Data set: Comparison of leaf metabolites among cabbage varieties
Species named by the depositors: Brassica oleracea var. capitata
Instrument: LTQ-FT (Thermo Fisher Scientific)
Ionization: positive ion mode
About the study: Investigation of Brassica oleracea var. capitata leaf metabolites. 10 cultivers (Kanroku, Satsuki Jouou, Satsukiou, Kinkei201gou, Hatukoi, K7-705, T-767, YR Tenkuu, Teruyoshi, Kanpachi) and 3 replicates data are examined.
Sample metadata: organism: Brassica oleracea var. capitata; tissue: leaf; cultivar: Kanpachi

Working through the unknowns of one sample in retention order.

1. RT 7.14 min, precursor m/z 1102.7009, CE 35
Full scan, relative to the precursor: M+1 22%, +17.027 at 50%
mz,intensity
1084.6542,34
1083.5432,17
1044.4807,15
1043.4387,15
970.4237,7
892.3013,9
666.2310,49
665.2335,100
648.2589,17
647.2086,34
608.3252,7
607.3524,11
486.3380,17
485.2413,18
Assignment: [M+H]+ of C60H92N8O11; a weak lead is Aureobasidin A, CCC(C)C1NC(=O)C2CCCN2C(=O)C(Cc2ccccc2)N(C)C(=O)C(Cc2ccccc2)NC(=O)C(C(C)C)N(C)C(=O)C(C(C)CC)OC(=O)C(C(C)(C)O)N(C)C(=O)C(CC(C)C)NC(=O)C(C(C)C)N(C)C1=O or something close to it. What was isolated is the M+1 isotope of that ion. Confidence 0.52.

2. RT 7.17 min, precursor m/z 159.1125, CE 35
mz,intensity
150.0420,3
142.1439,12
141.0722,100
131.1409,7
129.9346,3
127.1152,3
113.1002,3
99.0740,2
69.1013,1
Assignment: Composition C7H15N2O2+; not identified further. This scan alone may not settle the call. Some main peaks are unassigned, so the spectrum may be mixed.

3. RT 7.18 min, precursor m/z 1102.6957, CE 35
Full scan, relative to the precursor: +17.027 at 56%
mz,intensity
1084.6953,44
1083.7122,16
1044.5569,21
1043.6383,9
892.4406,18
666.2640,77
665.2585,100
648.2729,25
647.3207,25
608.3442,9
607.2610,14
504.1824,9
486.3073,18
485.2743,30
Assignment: [M+H]+ of C60H92N8O11; a weak lead is Aureobasidin A, CCC(C)C1NC(=O)C2CCCN2C(=O)C(Cc2ccccc2)N(C)C(=O)C(Cc2ccccc2)NC(=O)C(C(C)C)N(C)C(=O)C(C(C)CC)OC(=O)C(C(C)(C)O)N(C)C(=O)C(CC(C)C)NC(=O)C(C(C)C)N(C)C1=O or something close to it. What was isolated is the M+1 isotope of that ion. Confidence 0.52.

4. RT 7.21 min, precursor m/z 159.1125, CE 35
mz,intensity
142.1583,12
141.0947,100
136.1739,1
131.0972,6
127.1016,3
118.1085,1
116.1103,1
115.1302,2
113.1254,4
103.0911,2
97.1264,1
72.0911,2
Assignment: Composition C7H15N2O2+; not identified further. This scan alone may not settle the call. Some main peaks are unassigned, so the spectrum may be mixed.

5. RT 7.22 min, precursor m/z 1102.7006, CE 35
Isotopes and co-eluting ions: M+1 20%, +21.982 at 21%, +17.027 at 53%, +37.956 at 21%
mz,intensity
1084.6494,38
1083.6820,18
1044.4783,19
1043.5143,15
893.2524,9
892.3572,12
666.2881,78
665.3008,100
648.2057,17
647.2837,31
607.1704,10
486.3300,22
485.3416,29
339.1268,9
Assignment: [M+H]+ of C60H92N8O11; a weak lead is Aureobasidin A, CCC(C)C1NC(=O)C2CCCN2C(=O)C(Cc2ccccc2)N(C)C(=O)C(Cc2ccccc2)NC(=O)C(C(C)C)N(C)C(=O)C(C(C)CC)OC(=O)C(C(C)(C)O)N(C)C(=O)C(CC(C)C)NC(=O)C(C(C)C)N(C)C1=O or something close to it. What was isolated is the M+1 isotope of that ion. Confidence 0.52.

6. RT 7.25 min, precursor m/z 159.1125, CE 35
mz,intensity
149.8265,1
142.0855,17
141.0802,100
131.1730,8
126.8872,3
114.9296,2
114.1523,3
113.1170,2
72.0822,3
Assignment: Composition C7H15N2O2+; not identified further. This scan alone may not settle the call. Some main peaks are unassigned, so the spectrum may be mixed.

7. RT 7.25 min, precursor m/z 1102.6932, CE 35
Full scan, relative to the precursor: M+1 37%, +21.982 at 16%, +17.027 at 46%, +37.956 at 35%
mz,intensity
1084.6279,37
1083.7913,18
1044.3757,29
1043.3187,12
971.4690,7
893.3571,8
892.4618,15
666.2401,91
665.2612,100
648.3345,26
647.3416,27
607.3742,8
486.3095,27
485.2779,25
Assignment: [M+H]+ of C60H92N8O11; a weak lead is Aureobasidin A, CCC(C)C1NC(=O)C2CCCN2C(=O)C(Cc2ccccc2)N(C)C(=O)C(Cc2ccccc2)NC(=O)C(C(C)C)N(C)C(=O)C(C(C)CC)OC(=O)C(C(C)(C)O)N(C)C(=O)C(CC(C)C)NC(=O)C(C(C)C)N(C)C1=O or something close to it. What was isolated is the M+1 isotope of that ion. Confidence 0.52.

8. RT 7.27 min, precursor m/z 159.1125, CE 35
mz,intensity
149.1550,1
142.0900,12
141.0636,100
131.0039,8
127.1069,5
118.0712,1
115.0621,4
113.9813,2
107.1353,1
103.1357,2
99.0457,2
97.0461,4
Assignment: Composition C7H15N2O2+; not identified further. This scan alone may not settle the call. Some main peaks are unassigned, so the spectrum may be mixed.

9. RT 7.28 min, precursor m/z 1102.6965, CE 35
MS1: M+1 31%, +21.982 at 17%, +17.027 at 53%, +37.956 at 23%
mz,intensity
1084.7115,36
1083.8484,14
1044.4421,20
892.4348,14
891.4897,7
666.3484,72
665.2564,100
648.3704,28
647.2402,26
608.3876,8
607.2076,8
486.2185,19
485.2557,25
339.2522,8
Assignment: [M+H]+ of C60H92N8O11; a weak lead is Aureobasidin A, CCC(C)C1NC(=O)C2CCCN2C(=O)C(Cc2ccccc2)N(C)C(=O)C(Cc2ccccc2)NC(=O)C(C(C)C)N(C)C(=O)C(C(C)CC)OC(=O)C(C(C)(C)O)N(C)C(=O)C(CC(C)C)NC(=O)C(C(C)C)N(C)C1=O or something close to it. What was isolated is the M+1 isotope of that ion. Confidence 0.52.

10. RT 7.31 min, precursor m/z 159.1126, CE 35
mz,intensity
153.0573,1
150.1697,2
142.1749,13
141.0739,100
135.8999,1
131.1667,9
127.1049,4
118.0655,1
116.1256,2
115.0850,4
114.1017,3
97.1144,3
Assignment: Composition C7H15N2O2+; not identified further. This scan alone may not settle the call. Some main peaks are unassigned, so the spectrum may be mixed.

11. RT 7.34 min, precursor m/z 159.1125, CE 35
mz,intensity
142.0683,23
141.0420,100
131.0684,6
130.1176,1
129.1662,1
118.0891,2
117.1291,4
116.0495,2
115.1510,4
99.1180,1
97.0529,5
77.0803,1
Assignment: Composition C7H15N2O2+; not identified further. This scan alone may not settle the call. Some main peaks are unassigned, so the spectrum may be mixed.

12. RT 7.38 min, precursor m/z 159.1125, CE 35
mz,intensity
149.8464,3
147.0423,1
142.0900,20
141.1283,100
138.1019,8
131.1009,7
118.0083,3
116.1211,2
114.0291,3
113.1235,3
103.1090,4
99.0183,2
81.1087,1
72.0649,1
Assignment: Composition C7H15N2O2+; not identified further. This scan alone may not settle the call. Some main peaks are unassigned, so the spectrum may be mixed.

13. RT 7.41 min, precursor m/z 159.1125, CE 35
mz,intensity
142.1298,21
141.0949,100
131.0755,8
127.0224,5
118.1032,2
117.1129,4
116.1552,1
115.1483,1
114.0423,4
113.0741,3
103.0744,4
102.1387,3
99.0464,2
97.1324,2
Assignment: Composition C7H15N2O2+; not identified further. This scan alone may not settle the call. Some main peaks are unassigned, so the spectrum may be mixed.

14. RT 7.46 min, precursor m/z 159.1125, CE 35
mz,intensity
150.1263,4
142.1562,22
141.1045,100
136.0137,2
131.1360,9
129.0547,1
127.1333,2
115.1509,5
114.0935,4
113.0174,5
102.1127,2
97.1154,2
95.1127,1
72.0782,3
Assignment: Best ion formula, uncertain: C7H15N2O2+. This scan alone may not settle the call.

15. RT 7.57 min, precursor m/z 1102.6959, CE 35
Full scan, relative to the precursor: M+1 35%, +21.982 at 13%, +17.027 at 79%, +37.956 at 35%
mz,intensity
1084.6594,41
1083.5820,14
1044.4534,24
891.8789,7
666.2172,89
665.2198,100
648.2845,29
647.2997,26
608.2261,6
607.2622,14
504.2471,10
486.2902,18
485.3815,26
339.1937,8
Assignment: [M+H]+ of C60H92N8O11; a weak lead is Aureobasidin A, CCC(C)C1NC(=O)C2CCCN2C(=O)C(Cc2ccccc2)N(C)C(=O)C(Cc2ccccc2)NC(=O)C(C(C)C)N(C)C(=O)C(C(C)CC)OC(=O)C(C(C)(C)O)N(C)C(=O)C(CC(C)C)NC(=O)C(C(C)C)N(C)C1=O or something close to it. What was isolated is the M+1 isotope of that ion. Confidence 0.52.

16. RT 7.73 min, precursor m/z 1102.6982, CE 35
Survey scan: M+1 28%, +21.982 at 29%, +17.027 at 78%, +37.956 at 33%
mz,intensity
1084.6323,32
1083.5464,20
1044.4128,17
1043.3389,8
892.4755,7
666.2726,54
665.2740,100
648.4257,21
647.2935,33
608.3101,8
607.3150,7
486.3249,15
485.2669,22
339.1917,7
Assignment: [M+H]+ of C60H92N8O11; a weak lead is Aureobasidin A, CCC(C)C1NC(=O)C2CCCN2C(=O)C(Cc2ccccc2)N(C)C(=O)C(Cc2ccccc2)NC(=O)C(C(C)C)N(C)C(=O)C(C(C)CC)OC(=O)C(C(C)(C)O)N(C)C(=O)C(CC(C)C)NC(=O)C(C(C)C)N(C)C1=O or something close to it. What was isolated is the M+1 isotope of that ion. Confidence 0.51.

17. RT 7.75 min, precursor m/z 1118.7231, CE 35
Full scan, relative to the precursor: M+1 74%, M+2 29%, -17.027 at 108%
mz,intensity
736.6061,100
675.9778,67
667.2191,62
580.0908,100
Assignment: Best ion formula, uncertain: C60H96N9O11+. This ion alone may not settle the call. Some main peaks are unassigned, so the spectrum may be mixed.

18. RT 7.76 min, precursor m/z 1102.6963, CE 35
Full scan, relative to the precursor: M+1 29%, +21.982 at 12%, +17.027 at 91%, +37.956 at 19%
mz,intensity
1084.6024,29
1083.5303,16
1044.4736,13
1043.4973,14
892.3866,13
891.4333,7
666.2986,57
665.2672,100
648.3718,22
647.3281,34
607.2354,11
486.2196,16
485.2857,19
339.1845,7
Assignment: [M+H]+ of C60H92N8O11; a weak lead is Aureobasidin A, CCC(C)C1NC(=O)C2CCCN2C(=O)C(Cc2ccccc2)N(C)C(=O)C(Cc2ccccc2)NC(=O)C(C(C)C)N(C)C(=O)C(C(C)CC)OC(=O)C(C(C)(C)O)N(C)C(=O)C(CC(C)C)NC(=O)C(C(C)C)N(C)C1=O or something close to it. What was isolated is the M+1 isotope of that ion. Confidence 0.52.

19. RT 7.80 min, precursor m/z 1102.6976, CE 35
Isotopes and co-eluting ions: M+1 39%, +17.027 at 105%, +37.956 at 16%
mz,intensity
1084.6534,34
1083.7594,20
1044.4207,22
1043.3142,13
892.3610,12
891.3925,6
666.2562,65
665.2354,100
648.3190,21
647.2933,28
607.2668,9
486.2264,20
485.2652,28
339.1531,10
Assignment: [M+H]+ of C60H92N8O11; a weak lead is Aureobasidin A, CCC(C)C1NC(=O)C2CCCN2C(=O)C(Cc2ccccc2)N(C)C(=O)C(Cc2ccccc2)NC(=O)C(C(C)C)N(C)C(=O)C(C(C)CC)OC(=O)C(C(C)(C)O)N(C)C(=O)C(CC(C)C)NC(=O)C(C(C)C)N(C)C1=O or something close to it. What was isolated is the M+1 isotope of that ion. Confidence 0.52.

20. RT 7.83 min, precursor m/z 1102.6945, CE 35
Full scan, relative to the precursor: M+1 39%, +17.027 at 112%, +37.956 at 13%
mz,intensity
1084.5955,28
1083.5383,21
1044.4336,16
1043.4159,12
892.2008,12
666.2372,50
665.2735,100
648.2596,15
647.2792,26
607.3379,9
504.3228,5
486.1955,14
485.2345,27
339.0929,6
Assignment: [M+H]+ of C60H92N8O11; a weak lead is Aureobasidin A, CCC(C)C1NC(=O)C2CCCN2C(=O)C(Cc2ccccc2)N(C)C(=O)C(Cc2ccccc2)NC(=O)C(C(C)C)N(C)C(=O)C(C(C)CC)OC(=O)C(C(C)(C)O)N(C)C(=O)C(CC(C)C)NC(=O)C(C(C)C)N(C)C1=O or something close to it. What was isolated is the M+1 isotope of that ion. Confidence 0.52.

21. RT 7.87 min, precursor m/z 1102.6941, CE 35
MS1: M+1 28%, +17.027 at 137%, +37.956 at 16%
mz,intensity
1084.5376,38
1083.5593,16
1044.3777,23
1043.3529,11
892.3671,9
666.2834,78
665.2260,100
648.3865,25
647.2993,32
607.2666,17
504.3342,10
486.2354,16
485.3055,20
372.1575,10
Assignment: [M+H]+ of C60H92N8O11; a weak lead is Aureobasidin A, CCC(C)C1NC(=O)C2CCCN2C(=O)C(Cc2ccccc2)N(C)C(=O)C(Cc2ccccc2)NC(=O)C(C(C)C)N(C)C(=O)C(C(C)CC)OC(=O)C(C(C)(C)O)N(C)C(=O)C(CC(C)C)NC(=O)C(C(C)C)N(C)C1=O or something close to it. What was isolated is the M+1 isotope of that ion. Confidence 0.52.

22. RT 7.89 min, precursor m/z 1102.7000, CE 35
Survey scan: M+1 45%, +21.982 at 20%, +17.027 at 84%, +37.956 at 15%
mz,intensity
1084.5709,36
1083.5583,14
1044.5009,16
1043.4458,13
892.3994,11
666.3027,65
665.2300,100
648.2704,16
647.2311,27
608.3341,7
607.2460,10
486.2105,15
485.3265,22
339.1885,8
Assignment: [M+H]+ of C60H92N8O11; a weak lead is Aureobasidin A, CCC(C)C1NC(=O)C2CCCN2C(=O)C(Cc2ccccc2)N(C)C(=O)C(Cc2ccccc2)NC(=O)C(C(C)C)N(C)C(=O)C(C(C)CC)OC(=O)C(C(C)(C)O)N(C)C(=O)C(CC(C)C)NC(=O)C(C(C)C)N(C)C1=O or something close to it. What was isolated is the M+1 isotope of that ion. Confidence 0.52.

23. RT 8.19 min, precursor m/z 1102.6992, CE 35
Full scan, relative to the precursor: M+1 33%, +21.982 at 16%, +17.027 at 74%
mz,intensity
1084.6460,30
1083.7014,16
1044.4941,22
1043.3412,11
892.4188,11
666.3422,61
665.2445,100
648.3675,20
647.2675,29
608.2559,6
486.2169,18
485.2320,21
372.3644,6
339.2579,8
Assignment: [M+H]+ of C60H92N8O11; a weak lead is Aureobasidin A, CCC(C)C1NC(=O)C2CCCN2C(=O)C(Cc2ccccc2)N(C)C(=O)C(Cc2ccccc2)NC(=O)C(C(C)C)N(C)C(=O)C(C(C)CC)OC(=O)C(C(C)(C)O)N(C)C(=O)C(CC(C)C)NC(=O)C(C(C)C)N(C)C1=O or something close to it. What was isolated is the M+1 isotope of that ion. Confidence 0.52.

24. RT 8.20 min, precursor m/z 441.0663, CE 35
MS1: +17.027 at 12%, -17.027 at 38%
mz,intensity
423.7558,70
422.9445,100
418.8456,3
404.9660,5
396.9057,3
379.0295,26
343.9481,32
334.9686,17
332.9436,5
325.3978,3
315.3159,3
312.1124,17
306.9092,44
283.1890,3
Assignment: Likely inorganic or metal-containing ion. Confidence 0.65.

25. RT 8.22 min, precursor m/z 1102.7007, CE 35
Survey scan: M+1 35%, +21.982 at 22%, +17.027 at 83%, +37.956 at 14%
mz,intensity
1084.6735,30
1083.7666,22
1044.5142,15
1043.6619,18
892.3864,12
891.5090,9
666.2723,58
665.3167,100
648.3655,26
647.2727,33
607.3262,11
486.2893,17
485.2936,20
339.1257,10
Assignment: [M+H]+ of C60H92N8O11; a weak lead is Aureobasidin A, CCC(C)C1NC(=O)C2CCCN2C(=O)C(Cc2ccccc2)N(C)C(=O)C(Cc2ccccc2)NC(=O)C(C(C)C)N(C)C(=O)C(C(C)CC)OC(=O)C(C(C)(C)O)N(C)C(=O)C(CC(C)C)NC(=O)C(C(C)C)N(C)C1=O or something close to it. What was isolated is the M+1 isotope of that ion. Confidence 0.52.

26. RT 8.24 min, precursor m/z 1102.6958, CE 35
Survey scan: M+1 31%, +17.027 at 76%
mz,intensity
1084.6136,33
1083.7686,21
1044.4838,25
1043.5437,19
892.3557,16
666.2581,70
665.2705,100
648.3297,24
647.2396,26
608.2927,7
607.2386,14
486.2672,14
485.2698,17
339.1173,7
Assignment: [M+H]+ of C60H92N8O11; a weak lead is Aureobasidin A, CCC(C)C1NC(=O)C2CCCN2C(=O)C(Cc2ccccc2)N(C)C(=O)C(Cc2ccccc2)NC(=O)C(C(C)C)N(C)C(=O)C(C(C)CC)OC(=O)C(C(C)(C)O)N(C)C(=O)C(CC(C)C)NC(=O)C(C(C)C)N(C)C1=O or something close to it. What was isolated is the M+1 isotope of that ion. Confidence 0.52.

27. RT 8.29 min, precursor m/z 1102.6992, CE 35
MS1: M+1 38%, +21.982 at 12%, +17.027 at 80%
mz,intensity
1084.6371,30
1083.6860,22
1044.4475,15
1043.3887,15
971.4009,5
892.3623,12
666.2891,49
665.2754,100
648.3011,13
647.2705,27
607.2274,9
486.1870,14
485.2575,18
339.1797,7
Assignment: [M+H]+ of C60H92N8O11; a weak lead is Aureobasidin A, CCC(C)C1NC(=O)C2CCCN2C(=O)C(Cc2ccccc2)N(C)C(=O)C(Cc2ccccc2)NC(=O)C(C(C)C)N(C)C(=O)C(C(C)CC)OC(=O)C(C(C)(C)O)N(C)C(=O)C(CC(C)C)NC(=O)C(C(C)C)N(C)C1=O or something close to it. What was isolated is the M+1 isotope of that ion. Confidence 0.52.

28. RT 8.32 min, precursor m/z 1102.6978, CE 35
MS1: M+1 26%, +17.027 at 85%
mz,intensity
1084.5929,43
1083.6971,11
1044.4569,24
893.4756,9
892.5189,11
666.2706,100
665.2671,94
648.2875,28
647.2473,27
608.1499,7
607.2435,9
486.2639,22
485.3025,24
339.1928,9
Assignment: [M+H]+ of C60H92N8O11; a weak lead is Aureobasidin A, CCC(C)C1NC(=O)C2CCCN2C(=O)C(Cc2ccccc2)N(C)C(=O)C(Cc2ccccc2)NC(=O)C(C(C)C)N(C)C(=O)C(C(C)CC)OC(=O)C(C(C)(C)O)N(C)C(=O)C(CC(C)C)NC(=O)C(C(C)C)N(C)C1=O or something close to it. What was isolated is the M+1 isotope of that ion. Confidence 0.52.

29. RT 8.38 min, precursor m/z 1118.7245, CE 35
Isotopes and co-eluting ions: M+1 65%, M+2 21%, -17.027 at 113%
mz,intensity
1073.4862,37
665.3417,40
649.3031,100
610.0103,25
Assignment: Best ion formula, uncertain: C60H96N9O11+. This ion alone may not settle the call. Confidence 0.73.
